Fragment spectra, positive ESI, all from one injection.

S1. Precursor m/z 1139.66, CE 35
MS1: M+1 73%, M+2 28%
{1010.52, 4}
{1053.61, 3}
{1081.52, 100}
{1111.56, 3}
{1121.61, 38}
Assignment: Tentative composition C60H92KN8O11+. Another ion of the same compound would help confirm this. Elutes at 2970 s.

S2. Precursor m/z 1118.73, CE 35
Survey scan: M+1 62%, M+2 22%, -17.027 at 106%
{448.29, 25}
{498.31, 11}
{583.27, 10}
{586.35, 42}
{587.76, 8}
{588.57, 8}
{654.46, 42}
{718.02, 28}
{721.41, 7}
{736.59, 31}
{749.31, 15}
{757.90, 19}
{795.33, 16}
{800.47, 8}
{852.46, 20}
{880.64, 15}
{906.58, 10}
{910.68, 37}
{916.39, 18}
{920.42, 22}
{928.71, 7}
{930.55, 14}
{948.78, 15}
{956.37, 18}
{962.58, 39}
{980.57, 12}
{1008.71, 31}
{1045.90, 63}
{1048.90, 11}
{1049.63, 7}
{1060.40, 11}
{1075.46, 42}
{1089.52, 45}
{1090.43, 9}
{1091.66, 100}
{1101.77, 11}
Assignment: Tentative composition C60H96N9O11+. Another ion of the same compound would help confirm this. Elutes at 2968 s.

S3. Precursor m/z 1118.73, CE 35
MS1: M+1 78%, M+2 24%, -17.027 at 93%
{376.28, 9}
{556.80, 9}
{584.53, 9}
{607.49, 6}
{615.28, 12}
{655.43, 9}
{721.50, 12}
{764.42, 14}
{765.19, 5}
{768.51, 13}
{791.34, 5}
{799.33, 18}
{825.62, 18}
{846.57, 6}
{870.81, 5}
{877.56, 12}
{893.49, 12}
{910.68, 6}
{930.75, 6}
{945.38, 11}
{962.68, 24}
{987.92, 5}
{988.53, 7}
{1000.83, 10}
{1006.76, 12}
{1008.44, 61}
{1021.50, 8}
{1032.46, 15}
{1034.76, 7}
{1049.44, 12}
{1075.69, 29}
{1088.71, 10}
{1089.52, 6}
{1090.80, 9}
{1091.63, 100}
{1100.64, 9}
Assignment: Tentative composition C60H96N9O11+. Another ion of the same compound would help confirm this. Elutes at 2970 s.

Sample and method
Organism listed for the study: Brassica oleracea var. capitata
Acquired on: LTQ-FT (Thermo Fisher Scientific)
Sample metadata: tissue: leaf; cultivar: Teruyoshi; organism: Brassica oleracea var. capitata
Data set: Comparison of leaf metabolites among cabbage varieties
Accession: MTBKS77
